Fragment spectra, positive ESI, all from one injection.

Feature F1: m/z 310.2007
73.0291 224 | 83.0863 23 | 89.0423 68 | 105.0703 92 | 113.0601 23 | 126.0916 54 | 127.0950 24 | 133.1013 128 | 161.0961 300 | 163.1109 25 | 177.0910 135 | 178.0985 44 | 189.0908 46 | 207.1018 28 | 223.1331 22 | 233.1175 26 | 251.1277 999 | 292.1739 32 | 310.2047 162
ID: C17H28NO4+; most likely C17H28NO4 as [M]+. No structure assigned. It comes off at 3.0 min.
Peaks: 73.0291 = C3H5O2+ | 105.0703 = C8H9+ | 126.0916 = C7H12NO+ (loss of C10H16O3) | 133.1013 = C10H13+ (loss of C7H15NO4) | 161.0961 = C11H13O+ (loss of C6H15NO3) | 177.0910 = C11H13O2+ (loss of C6H15NO2) | 251.1277 = C14H19O4+ (loss of C3H9N) | 310.2047 = precursor

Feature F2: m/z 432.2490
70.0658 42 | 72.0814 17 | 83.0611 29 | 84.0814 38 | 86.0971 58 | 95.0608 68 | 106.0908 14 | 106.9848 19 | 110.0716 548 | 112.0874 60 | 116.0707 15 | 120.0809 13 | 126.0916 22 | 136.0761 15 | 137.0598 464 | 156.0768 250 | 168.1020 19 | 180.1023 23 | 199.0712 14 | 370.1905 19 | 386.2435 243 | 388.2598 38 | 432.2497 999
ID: C23H34N3O5+; most likely C23H33N3O5 as [M+H]+. No structure assigned. It comes off at 3.0 min.
Structure candidates for C23H33N3O5 [M+H]+, most likely first: COc1cc(CCCCCCCCCC(=O)NC(Cc2cnc[nH]2)C(=O)O)ccc1O (in silico) (0.06) | O=C(CCCCCCCCCCc1ccc(O)c(O)c1)NC(Cc1cnc[nH]1)C(=O)O (in silico) (0.03) | CCCCCC(CC(=O)CCc1ccc(O)c(OC)c1)n1cnc(CC(N)C(=O)O)c1 (in silico) (0.03) | other (0.88)
Peaks: 70.0658 = C4H8N+ | 83.0611 = C4H7N2+ | 84.0814 = C5H10N+ | 86.0971 = C5H12N+ | 95.0608 = C5H7N2+ | 110.0716 = C5H8N3+ | 112.0874 = C5H10N3+ | 137.0598 = C8H9O2+ | 156.0768 = C6H10N3O2+ | 180.1023 = C10H14NO2+ | 386.2435 = C22H32N3O3+ (loss of CH2O2) | 388.2598 = C22H34N3O3+ (loss of CO2) | 432.2497 = precursor

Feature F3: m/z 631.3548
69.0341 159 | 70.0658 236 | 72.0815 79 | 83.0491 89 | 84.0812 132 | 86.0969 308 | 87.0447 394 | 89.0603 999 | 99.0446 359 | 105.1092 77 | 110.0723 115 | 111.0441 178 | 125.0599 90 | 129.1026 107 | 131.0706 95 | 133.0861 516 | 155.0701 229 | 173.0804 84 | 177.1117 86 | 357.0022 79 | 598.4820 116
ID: By mass alone: 133.0861 C6H13O3+, 131.0706 C6H11O3+, 129.1026 C6H13N2O+, 125.0599 C7H9O2+, 111.0441 C6H7O2+, 99.0446 C5H7O2+, 89.0603 C4H9O2+, 87.0447 C4H7O2+, 86.0969 C5H12N+, 84.0812 C5H10N+, 83.0491 C5H7O+, 72.0815 C4H10N+, 70.0658 C4H8N+, 69.0341 C4H5O+. Commonly read as 133.0861 (polyethylene glycol unit), 89.0603 (polyethylene glycol unit), 86.0969 (leucine or isoleucine immonium), though other structures fit. It comes off at 2.8 min.

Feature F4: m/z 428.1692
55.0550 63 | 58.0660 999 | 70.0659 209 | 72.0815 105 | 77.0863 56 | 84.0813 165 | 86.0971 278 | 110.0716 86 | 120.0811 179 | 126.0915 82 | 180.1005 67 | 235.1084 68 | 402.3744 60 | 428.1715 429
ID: By mass alone: 126.0915 C7H12NO+, 120.0811 C8H10N+, 110.0716 C5H8N3+, 86.0971 C5H12N+, 84.0813 C5H10N+, 72.0815 C4H10N+, 70.0659 C4H8N+, 58.0660 C3H8N+, 55.0550 C4H7+. Commonly read as 120.0811 (phenylalanine immonium), 86.0971 (leucine or isoleucine immonium), 84.0813 (lysine or pipecolate immonium), though other structures fit. It comes off at 2.9 min.

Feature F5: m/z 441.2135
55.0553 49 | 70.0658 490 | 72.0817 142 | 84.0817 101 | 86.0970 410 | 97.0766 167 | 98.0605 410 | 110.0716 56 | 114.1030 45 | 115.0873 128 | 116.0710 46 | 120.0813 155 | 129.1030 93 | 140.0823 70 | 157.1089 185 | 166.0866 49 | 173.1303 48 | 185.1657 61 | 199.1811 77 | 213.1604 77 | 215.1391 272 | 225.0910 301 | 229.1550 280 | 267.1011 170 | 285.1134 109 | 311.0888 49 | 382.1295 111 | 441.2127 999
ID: C23H29N4O5+; most likely C23H28N4O5 as [M+H]+. No structure assigned. It comes off at 2.8 min.
Structure candidates for C23H28N4O5 [M+H]+, most likely first: N=C(N)NCCCCNC(=O)C1c2cc(CCC(=O)O)ccc2OC1c1ccc(O)cc1 (in silico) (0.13) | N=C(N)NCCCCNC(=O)C1C(c2ccc(O)cc2)C(C(=O)O)C1c1ccc(O)cc1 (in silico) (0.03) | other (0.84)
Peaks: 55.0553 = C4H7+ | 70.0658 = C4H8N+ | 72.0817 = C4H10N+ | 84.0817 = C5H10N+ | 86.0970 = C5H12N+ | 97.0766 = C5H9N2+ | 98.0605 = C5H8NO+ | 110.0716 = C5H8N3+ | 114.1030 = C5H12N3+ | 115.0873 = C5H11N2O+ | 116.0710 = C5H10NO2+ | 120.0813 = C8H10N+ | 129.1030 = C6H13N2O+ | 140.0823 = C6H10N3O+ | 157.1089 = C6H13N4O+ | 166.0866 = C9H12NO2+ | 185.1657 = C10H21N2O+ | 199.1811 = C11H23N2O+ | 213.1604 = C11H21N2O2+ | 215.1391 = C10H19N2O3+ | 225.0910 = C15H13O2+ | 229.1550 = C11H21N2O3+ | 267.1011 = C17H15O3+ (loss of C6H14N4O2) | 285.1134 = C17H17O4+ (loss of C6H12N4O) | 441.2127 = precursor

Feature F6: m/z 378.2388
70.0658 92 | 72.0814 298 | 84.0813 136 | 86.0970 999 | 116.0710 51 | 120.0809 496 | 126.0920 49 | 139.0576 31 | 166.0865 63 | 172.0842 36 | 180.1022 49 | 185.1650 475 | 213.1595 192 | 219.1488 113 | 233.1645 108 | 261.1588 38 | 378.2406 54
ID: Tentatively Val-Ile-Phe, CCC(C)C(NC(=O)C(N)C(C)C)C(=O)NC(Cc1ccccc1)C(=O)O or a related isomer (C20H31N3O4, [M+H]+). It comes off at 2.8 min.
Structure candidates for C20H31N3O4 [M+H]+, most likely first: Val-Leu-Phe, CC(C)CC(NC(=O)C(N)C(C)C)C(=O)NC(Cc1ccccc1)C(=O)O (0.19) | Val-Ile-Phe, CCC(C)C(NC(=O)C(N)C(C)C)C(=O)NC(Cc1ccccc1)C(=O)O (0.08) | other (0.73)
Peaks: 70.0658 = C4H8N+ | 72.0814 = C4H10N+ | 84.0813 = C5H10N+ | 86.0970 = C5H12N+ | 116.0710 = C5H10NO2+ | 120.0809 = C8H10N+ | 126.0920 = C7H12NO+ | 166.0865 = C9H12NO2+ | 180.1022 = C10H14NO2+ (loss of C10H18N2O2) | 185.1650 = C10H21N2O+ (loss of C10H11NO3) | 213.1595 = C11H21N2O2+ (loss of C9H11NO2) | 219.1488 = C13H19N2O+ (loss of C7H13NO3) | 233.1645 = C14H21N2O+ (loss of C6H11NO3) | 378.2406 = precursor

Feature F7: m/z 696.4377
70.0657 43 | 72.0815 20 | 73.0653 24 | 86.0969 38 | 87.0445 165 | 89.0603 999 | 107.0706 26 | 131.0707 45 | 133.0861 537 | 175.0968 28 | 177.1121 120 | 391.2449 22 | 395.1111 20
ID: Likely HO-PEG15-OH, OCCOCCOCCOCCOCCOCCOCCOCCOCCOCCOCCOCCOCCOCCOCCO (C30H62O16, [M+NH4]+). Likely class: Organooxygen compounds. It comes off at 2.9 min.
Structure candidates for C30H62O16 [M+NH4]+, most likely first: HO-PEG15-OH, OCCOCCOCCOCCOCCOCCOCCOCCOCCOCCOCCOCCOCCOCCOCCO (0.89) | other (0.11)
Peaks: 87.0445 = C4H7O2+ | 89.0603 = C4H9O2+ (*CCOCCO) | 131.0707 = C6H11O3+ | 133.0861 = C6H13O3+ (*CCOCCOCCO) | 177.1121 = C8H17O4+ (*CCOCCOCCOCCO)

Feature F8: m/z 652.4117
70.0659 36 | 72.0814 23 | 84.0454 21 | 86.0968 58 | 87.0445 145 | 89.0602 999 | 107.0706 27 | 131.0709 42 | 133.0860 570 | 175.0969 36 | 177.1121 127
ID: Ion formula probably C28H62NO15+. Likely class: Organooxygen compounds. It comes off at 2.9 min.
Peaks: 87.0445 = C4H7O2+ | 89.0602 = C4H9O2+ | 131.0709 = C6H11O3+ | 133.0860 = C6H13O3+ | 177.1121 = C8H17O4+

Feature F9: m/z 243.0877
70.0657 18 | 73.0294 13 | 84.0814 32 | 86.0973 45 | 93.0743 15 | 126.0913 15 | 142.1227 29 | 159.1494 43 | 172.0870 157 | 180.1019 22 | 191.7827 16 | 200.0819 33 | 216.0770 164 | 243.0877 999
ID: Likely lumichrome, Cc1cc2nc3[nH]c(=O)[nH]c(=O)c3nc2cc1C (C12H10N4O2, [M+H]+). It comes off at 3.0 min.
Structure candidates for C12H10N4O2 [M+H]+, most likely first: lumichrome, Cc1cc2nc3[nH]c(=O)[nH]c(=O)c3nc2cc1C (0.84) | other (0.16)
Peaks: 73.0294 = C3H5O2+ (loss of C9H6N4) | 172.0870 = C10H10N3+ (loss of C2HNO2) | 200.0819 = C11H10N3O+ (loss of HNCO) | 216.0770 = C11H10N3O2+ (loss of HCN) | 243.0877 = precursor

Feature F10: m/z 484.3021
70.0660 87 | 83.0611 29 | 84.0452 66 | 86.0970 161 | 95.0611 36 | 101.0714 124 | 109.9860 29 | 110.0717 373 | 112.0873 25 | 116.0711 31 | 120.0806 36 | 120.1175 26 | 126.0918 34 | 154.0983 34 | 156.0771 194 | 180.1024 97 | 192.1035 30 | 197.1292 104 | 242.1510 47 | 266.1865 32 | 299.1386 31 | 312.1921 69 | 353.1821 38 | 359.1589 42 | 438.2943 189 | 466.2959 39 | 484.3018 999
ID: Ion formula probably C24H42N3O7+. It comes off at 3.0 min.
Peaks: 70.0660 = C4H8N+ | 83.0611 = C4H7N2+ | 84.0452 = C4H6NO+ | 86.0970 = C5H12N+ | 95.0611 = C5H7N2+ | 101.0714 = C4H9N2O+ | 110.0717 = C5H8N3+ | 112.0873 = C5H10N3+ | 116.0711 = C5H10NO2+ | 120.0806 = C8H10N+ | 126.0918 = C7H12NO+ | 154.0983 = C7H12N3O+ | 156.0771 = C6H10N3O2+ | 180.1024 = C10H14NO2+ | 197.1292 = C10H17N2O2+ | 242.1510 = C11H20N3O3+ | 266.1865 = C14H24N3O2+ | 312.1921 = C15H26N3O4+ (loss of C9H16O3) | 484.3018 = precursor

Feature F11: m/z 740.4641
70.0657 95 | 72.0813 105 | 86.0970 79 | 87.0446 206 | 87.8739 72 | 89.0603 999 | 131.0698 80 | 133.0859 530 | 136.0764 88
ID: Likely HO-PEG16-OH, OCCOCCOCCOCCOCCOCCOCCOCCOCCOCCOCCOCCOCCOCCOCCOCCO (C32H66O17, [M+NH4]+). Likely class: Organooxygen compounds. It comes off at 3.0 min.
Structure candidates for C32H66O17 [M+NH4]+, most likely first: HO-PEG16-OH, OCCOCCOCCOCCOCCOCCOCCOCCOCCOCCOCCOCCOCCOCCOCCOCCO (0.81) | other (0.19)
Peaks: 87.0446 = C4H7O2+ | 89.0603 = C4H9O2+ (*CCOCCO) | 131.0698 = C6H11O3+ | 133.0859 = C6H13O3+ (*CCOCCOCCO)

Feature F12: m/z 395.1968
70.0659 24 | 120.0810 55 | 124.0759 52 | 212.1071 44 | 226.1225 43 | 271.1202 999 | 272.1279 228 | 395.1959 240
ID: Ion formula probably C23H27N2O4+. It comes off at 2.9 min.
Peaks: 120.0810 = C8H10N+ | 124.0759 = C7H10NO+ | 212.1071 = C14H14NO+ (loss of C9H13NO3) | 226.1225 = C15H16NO+ (loss of C8H11NO3) | 271.1202 = C16H17NO3+• | 272.1279 = C16H18NO3+ (loss of C7H9NO) | 395.1959 = precursor

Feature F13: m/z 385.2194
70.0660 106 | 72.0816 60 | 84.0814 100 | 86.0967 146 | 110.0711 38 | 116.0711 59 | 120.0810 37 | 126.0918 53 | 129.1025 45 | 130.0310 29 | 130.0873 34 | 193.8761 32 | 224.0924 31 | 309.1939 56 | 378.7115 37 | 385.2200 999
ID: By mass alone: 129.1025 C6H13N2O+, 126.0918 C7H12NO+, 120.0810 C8H10N+, 116.0711 C5H10NO2+, 110.0711 C5H8N3+, 86.0967 C5H12N+, 84.0814 C5H10N+, 72.0816 C4H10N+, 70.0660 C4H8N+. Commonly read as 120.0810 (phenylalanine immonium), 110.0711 (histidine immonium), 86.0967 (leucine or isoleucine immonium), though other structures fit. Tentative formulas, best first: C16H29N6O5+, score 0.19. It comes off at 2.8 min.

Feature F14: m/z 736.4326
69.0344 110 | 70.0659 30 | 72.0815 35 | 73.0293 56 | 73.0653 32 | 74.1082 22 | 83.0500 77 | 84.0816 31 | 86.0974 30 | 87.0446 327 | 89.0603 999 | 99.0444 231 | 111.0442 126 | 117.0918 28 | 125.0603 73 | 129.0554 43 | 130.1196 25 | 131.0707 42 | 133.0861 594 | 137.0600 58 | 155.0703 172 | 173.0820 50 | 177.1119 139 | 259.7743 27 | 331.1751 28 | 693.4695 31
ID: C32H66NO17+; most likely C32H62O17 as [M+NH4]+. No structure assigned. It comes off at 2.9 min.
Structure candidates for C32H62O17 [M+NH4]+, most likely first: OCCOCCOCCOCCOCCOCCOCCOC1COC2C(OCCOCCOCCOCCOCCOCCO)COC12 (in silico) (0.12) | other (0.88)
Peaks: 69.0344 = C4H5O+ | 73.0293 = C3H5O2+ | 83.0500 = C5H7O+ | 87.0446 = C4H7O2+ | 89.0603 = C4H9O2+ | 99.0444 = C5H7O2+ | 111.0442 = C6H7O2+ | 125.0603 = C7H9O2+ | 129.0554 = C6H9O3+ | 131.0707 = C6H11O3+ | 133.0861 = C6H13O3+ | 137.0600 = C8H9O2+ | 155.0703 = C8H11O3+ | 173.0820 = C8H13O4+ | 177.1119 = C8H17O4+

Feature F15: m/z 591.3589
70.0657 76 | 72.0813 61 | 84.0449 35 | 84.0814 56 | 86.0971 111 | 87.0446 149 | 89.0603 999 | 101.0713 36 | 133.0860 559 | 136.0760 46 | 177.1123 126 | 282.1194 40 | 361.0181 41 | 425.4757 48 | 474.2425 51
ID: By mass alone: 133.0860 C6H13O3+, 89.0603 C4H9O2+, 87.0446 C4H7O2+, 86.0971 C5H12N+, 84.0814 C5H10N+, 72.0813 C4H10N+, 70.0657 C4H8N+. Commonly read as 133.0860 (polyethylene glycol unit), 89.0603 (polyethylene glycol unit), though other structures fit. It comes off at 2.8 min.

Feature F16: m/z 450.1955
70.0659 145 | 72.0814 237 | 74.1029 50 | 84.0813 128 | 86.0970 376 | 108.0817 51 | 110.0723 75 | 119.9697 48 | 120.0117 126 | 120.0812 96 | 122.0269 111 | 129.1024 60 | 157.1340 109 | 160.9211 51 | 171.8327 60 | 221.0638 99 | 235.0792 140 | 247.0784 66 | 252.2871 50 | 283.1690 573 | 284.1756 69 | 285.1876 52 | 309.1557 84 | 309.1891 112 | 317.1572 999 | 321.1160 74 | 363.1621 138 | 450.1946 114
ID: By mass alone: 157.1340 C8H17N2O+, 129.1024 C6H13N2O+, 120.0812 C8H10N+, 86.0970 C5H12N+, 84.0813 C5H10N+, 72.0814 C4H10N+, 70.0659 C4H8N+. Commonly read as 86.0970 (leucine or isoleucine immonium), though other structures fit. Tentative formulas, best first: C24H28N5O2S+, score 0.16. It comes off at 2.9 min.

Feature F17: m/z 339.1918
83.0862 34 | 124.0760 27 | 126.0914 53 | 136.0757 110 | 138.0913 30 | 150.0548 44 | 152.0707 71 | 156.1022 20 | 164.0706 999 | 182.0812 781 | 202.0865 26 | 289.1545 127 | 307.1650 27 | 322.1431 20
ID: Tentative formulas, best first: C17H27N2O5+, score 0.83. If right, neutral C17H26N2O5, [M+H]+. Assuming C17H27N2O5+: main product ions: 289.1545 C16H21N2O3+, 182.0812 C9H12NO3+, 164.0706 C9H10NO2+, 152.0707 C8H10NO2+, 150.0548 C8H8NO2+, 136.0757 C8H10NO+, 126.0914 C7H12NO+. It comes off at 3.0 min.

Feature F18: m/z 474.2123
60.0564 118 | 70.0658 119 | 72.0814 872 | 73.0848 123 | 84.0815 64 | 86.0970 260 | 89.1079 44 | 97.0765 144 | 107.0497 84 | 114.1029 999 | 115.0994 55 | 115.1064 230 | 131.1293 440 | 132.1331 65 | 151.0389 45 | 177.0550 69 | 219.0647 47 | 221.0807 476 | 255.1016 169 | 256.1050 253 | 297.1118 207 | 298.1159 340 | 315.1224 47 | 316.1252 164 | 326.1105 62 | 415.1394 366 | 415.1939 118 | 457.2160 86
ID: Precursor loses C3H9N to 415.1394. By mass alone: 131.1293 C5H15N4+, 114.1029 C5H12N3+, 107.0497 C7H7O+, 97.0765 C5H9N2+, 86.0970 C5H12N+, 84.0815 C5H10N+, 72.0814 C4H10N+, 70.0658 C4H8N+. Commonly read as 86.0970 (leucine or isoleucine immonium), though other structures fit. It comes off at 2.8 min.

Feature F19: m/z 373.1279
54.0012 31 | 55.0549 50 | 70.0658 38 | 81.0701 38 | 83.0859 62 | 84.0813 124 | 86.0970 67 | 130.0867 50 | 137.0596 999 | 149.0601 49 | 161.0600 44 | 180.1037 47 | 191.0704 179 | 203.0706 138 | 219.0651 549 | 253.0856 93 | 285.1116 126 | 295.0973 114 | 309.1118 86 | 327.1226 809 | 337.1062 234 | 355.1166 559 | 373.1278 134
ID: Precursor loses CH2O2 to 327.1226. By mass alone: 130.0867 C6H12NO2+, 86.0970 C5H12N+, 84.0813 C5H10N+, 83.0859 C6H11+. It comes off at 3.2 min.

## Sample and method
Organism or sample type: Homo sapiens
Mass spectrometer: Q Exactive
Method: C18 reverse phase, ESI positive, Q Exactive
Time: visit T2
Clinical group: rheumatoid arthritis
Extract: methanol-water (1:1)
Material: feces
Treatment: anti-inflammatory diet
Project: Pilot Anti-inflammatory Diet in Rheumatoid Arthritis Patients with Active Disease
Keywords: rheumatoid arthritis, diet
